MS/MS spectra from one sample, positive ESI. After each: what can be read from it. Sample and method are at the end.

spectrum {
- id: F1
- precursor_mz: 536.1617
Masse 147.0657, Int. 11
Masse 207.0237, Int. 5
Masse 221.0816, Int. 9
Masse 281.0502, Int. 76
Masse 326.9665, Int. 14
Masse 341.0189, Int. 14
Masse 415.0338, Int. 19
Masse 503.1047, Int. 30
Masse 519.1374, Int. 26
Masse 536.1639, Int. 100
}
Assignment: Reads as siloxane background ion. Estimated probability 0.95. Elutes at 13.5 min.

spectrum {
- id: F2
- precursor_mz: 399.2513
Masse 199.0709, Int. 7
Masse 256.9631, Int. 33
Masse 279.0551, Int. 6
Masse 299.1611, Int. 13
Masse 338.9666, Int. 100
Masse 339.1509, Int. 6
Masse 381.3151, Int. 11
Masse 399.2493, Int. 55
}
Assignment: Best ion formula, uncertain: C18H40O7P+. Some main peaks are unassigned, so the spectrum may be mixed. Elutes at 14.0 min.

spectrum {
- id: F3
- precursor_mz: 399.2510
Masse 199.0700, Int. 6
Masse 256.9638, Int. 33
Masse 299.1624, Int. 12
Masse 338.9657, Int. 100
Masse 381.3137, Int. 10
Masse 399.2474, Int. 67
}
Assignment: Best ion formula, uncertain: C18H40O7P+. Some main peaks are unassigned, so the spectrum may be mixed. Elutes at 14.5 min.

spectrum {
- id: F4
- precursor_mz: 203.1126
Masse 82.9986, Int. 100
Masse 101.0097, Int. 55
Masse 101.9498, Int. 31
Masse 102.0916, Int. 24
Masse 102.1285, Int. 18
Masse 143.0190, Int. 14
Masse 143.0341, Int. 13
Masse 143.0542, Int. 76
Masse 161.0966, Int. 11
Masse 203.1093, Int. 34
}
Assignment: Low-mass fragments fit 102.0916 C5H12NO+. Formula: undetermined. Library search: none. Elutes at 14.9 min.

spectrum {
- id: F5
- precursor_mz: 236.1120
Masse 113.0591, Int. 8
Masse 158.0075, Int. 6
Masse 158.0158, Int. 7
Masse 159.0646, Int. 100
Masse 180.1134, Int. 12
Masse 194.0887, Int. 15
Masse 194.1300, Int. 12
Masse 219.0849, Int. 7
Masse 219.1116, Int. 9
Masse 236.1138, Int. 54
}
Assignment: Candidate ion formulas, none certain: C9H18NO6+, score 0.31. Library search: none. Elutes at 17.9 min.

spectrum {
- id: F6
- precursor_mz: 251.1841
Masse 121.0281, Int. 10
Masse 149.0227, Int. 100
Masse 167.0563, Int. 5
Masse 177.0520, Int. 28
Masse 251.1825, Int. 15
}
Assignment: Best ion formula, uncertain: C12H27O5+. The call may need more than this one scan. Some main peaks are unassigned, so the spectrum may be mixed. Elutes at 18.2 min.

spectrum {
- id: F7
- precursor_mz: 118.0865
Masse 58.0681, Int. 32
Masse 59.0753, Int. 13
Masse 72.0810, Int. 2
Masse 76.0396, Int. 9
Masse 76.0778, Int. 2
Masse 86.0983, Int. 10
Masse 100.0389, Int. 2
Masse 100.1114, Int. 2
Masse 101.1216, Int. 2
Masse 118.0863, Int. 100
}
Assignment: Composition C5H12NO2+; not identified further. Elutes at 19.3 min.

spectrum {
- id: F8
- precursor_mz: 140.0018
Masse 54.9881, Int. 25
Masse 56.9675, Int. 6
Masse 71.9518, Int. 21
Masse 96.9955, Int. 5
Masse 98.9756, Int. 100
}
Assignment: Reads as inorganic or metal-containing ion. Estimated probability 0.80. Elutes at 19.4 min.

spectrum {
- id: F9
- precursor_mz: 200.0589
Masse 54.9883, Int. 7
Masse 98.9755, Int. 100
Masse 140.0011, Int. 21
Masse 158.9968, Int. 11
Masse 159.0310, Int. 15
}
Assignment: Probably not a sample metabolite as such: calcium adduct ion, CaC7H14NO3+. Estimated probability 0.58. Elutes at 19.4 min.

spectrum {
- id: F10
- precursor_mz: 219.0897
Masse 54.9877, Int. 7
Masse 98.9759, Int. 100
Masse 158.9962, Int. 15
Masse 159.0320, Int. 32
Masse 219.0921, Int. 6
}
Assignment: Reads as metal adduct ion. Estimated probability 0.71. Elutes at 19.4 min.

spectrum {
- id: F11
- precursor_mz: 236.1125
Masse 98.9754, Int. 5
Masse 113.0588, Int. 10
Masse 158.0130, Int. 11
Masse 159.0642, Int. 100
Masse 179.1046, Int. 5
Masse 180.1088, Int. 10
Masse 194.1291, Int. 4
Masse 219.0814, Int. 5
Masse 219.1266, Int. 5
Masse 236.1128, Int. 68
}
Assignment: Likely triacetin, CC(=O)OCC(COC(C)=O)OC(C)=O or a close isomer (C9H14O6, [M+NH4]+). Estimated probability 0.79. Elutes at 19.5 min.
Peak assignments: 236.1128 C9H18NO6+ precursor | 159.0642 C7H11O4+ (loss of C2H7NO2) | 113.0588 C6H9O2+ (loss of C3H9NO4)
Chance of each structure for C9H14O6 [M+NH4]+: triacetin, CC(=O)OCC(COC(C)=O)OC(C)=O: 0.40 | something else: 0.60

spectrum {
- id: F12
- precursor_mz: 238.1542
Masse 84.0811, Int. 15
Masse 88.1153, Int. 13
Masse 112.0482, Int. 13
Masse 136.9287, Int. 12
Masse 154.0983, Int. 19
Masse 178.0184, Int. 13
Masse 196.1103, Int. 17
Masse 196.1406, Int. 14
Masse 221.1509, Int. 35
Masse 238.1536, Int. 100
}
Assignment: Best ion formula, uncertain: C12H20N3O2+. Elutes at 19.6 min.

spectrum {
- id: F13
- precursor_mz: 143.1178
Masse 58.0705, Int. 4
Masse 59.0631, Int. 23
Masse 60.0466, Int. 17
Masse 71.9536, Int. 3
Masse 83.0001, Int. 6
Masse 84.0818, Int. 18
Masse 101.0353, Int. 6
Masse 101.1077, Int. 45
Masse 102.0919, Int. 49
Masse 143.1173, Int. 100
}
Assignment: Best ion formula, uncertain: C7H15N2O+. The call may need more than this one scan. Estimated probability 0.82. Elutes at 19.6 min.
Peak assignments: 143.1173 C7H15N2O+ precursor | 102.0919 C5H12NO+ (loss of C2H3N) | 101.1077 C5H13N2+ (loss of C2H2O)

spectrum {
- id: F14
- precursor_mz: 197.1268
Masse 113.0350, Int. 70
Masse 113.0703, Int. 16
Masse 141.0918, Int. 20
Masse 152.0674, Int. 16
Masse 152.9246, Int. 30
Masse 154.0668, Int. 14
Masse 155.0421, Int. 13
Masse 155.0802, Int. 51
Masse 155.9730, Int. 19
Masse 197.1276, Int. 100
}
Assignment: Best ion formula, uncertain: C10H17N2O2+. The call may need more than this one scan. Elutes at 19.6 min.

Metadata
Organism listed for the study: Homo sapiens
Dataset: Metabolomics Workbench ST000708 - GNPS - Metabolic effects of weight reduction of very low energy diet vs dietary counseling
